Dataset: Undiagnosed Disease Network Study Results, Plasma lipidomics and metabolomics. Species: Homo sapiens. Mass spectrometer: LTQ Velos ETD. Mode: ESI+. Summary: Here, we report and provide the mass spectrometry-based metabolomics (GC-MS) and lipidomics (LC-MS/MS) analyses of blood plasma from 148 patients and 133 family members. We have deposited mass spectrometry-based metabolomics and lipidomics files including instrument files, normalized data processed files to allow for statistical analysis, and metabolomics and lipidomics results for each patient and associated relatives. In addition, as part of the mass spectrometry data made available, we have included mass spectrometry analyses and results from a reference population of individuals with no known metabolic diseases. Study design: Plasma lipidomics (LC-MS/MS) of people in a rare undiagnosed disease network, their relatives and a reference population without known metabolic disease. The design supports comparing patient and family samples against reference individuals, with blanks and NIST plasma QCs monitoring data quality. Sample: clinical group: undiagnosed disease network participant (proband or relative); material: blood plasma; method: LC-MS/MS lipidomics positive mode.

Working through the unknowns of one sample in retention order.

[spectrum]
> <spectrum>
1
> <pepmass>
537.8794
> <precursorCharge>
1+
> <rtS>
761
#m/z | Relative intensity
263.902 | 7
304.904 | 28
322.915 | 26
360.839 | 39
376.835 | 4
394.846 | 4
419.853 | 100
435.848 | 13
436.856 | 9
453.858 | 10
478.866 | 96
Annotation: Likely inorganic or metal-containing ion. Confidence 0.80.

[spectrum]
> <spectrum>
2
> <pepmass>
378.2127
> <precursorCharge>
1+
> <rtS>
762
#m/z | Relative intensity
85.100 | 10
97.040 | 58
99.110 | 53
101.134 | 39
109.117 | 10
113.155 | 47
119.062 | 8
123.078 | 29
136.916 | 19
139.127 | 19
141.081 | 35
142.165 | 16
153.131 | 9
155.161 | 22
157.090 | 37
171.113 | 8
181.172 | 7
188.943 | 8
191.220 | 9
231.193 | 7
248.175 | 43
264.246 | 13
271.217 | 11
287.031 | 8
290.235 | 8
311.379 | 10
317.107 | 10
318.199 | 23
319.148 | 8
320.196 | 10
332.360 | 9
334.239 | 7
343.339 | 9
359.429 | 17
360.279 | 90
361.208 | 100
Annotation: Best ion formula, uncertain: C17H32NO8+. A better scan would help confirm this.

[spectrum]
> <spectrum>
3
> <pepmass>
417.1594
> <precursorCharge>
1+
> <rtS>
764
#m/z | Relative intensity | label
91.054 | 1 | 
117.010 | 4 | 
133.101 | 1 | 
147.021 | 6 | C5H8O3P+
147.117 | 9 | C11H15+
159.021 | 1 | C6H8O3P+
159.080 | 1 | C11H11O+
161.132 | 1 | C12H17+
165.031 | 5 | 
189.164 | 2 | C14H21+
210.992 | 2 | C5H9O5P2+
215.083 | 1 | C10H16O3P+
215.143 | 3 | C15H19O+
223.052 | 3 | C11H12O3P+ (C8H19O3P lost)
229.003 | 15 | C5H11O6P2+ (C14H20 lost)
271.207 | 1 | 
279.115 | 3 | C15H20O3P+ (C4H11O3P lost)
305.035 | 5 | C11H15O6P2+ (C8H16 lost)
353.187 | 1 | 
358.844 | 1 | 
361.097 | 12 | C15H23O6P2+ (C4H8 lost)
361.193 | 1 | 
417.159 | 100 | precursor
Annotation: Ion C19H31O6P2+, likely [M+H]+ of C19H30O6P2; structure open. Confidence 0.81.
Structure candidates for C19H30O6P2 [M+H]+, most likely first: CC(C)(C)c1ccc(OP2OCC3(COP(O)OC3)CO2)c(C(C)(C)C)c1 (51%); other (49%)

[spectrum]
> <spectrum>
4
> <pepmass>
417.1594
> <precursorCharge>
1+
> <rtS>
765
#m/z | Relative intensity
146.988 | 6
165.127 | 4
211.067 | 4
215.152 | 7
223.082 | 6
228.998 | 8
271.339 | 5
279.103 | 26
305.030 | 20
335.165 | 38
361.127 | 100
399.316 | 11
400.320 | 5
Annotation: Best ion formula, uncertain: C19H31O6P2+. A better scan would help confirm this.

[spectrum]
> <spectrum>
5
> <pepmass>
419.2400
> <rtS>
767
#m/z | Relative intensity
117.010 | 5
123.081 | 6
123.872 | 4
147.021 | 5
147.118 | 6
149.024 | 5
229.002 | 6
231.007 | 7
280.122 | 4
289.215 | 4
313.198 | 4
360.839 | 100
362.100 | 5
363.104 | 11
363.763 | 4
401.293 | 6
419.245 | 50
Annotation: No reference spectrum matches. No confident formula. Fragments with one fitting formula: 147.118 C11H15+, 123.081 C8H11O+.

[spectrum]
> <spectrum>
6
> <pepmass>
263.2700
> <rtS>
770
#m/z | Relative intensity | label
104.992 | 9 | 
123.081 | 3 | 
132.139 | 100 | C7H18NO+ (C7H17NO lost)
203.107 | 3 | 
245.117 | 3 | 
245.154 | 8 | 
245.227 | 4 | 
Annotation: Best ion formula, uncertain: C14H35N2O2+. Confidence 0.74.

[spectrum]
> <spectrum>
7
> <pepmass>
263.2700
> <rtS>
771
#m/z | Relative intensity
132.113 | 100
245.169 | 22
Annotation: Best ion formula, uncertain: C14H35N2O2+. A better scan would help confirm this. Much of the strong signal is not assigned to this ion.

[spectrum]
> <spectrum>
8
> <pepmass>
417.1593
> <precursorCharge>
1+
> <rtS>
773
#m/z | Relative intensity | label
91.054 | 1 | 
117.010 | 4 | 
147.021 | 5 | C5H8O3P+
147.117 | 9 | C11H15+
159.021 | 1 | C6H8O3P+
159.081 | 1 | C11H11O+
161.132 | 1 | C12H17+
165.031 | 5 | 
189.165 | 2 | C14H21+
210.992 | 2 | C5H9O5P2+
215.084 | 1 | C10H16O3P+
215.143 | 3 | C15H19O+
223.052 | 3 | C11H12O3P+ (C8H19O3P lost)
229.003 | 15 | C5H11O6P2+ (C14H20 lost)
241.065 | 1 | 
271.205 | 1 | 
279.115 | 3 | C15H20O3P+ (C4H11O3P lost)
305.034 | 5 | C11H15O6P2+ (C8H16 lost)
358.843 | 1 | 
361.097 | 11 | C15H23O6P2+ (C4H8 lost)
417.159 | 100 | precursor
Annotation: Ion C19H31O6P2+, likely [M+H]+ of C19H30O6P2; structure open. Confidence 0.81.
Structure candidates for C19H30O6P2 [M+H]+, most likely first: CC(C)(C)c1ccc(OP2OCC3(COP(O)OC3)CO2)c(C(C)(C)C)c1 (51%); other (49%)
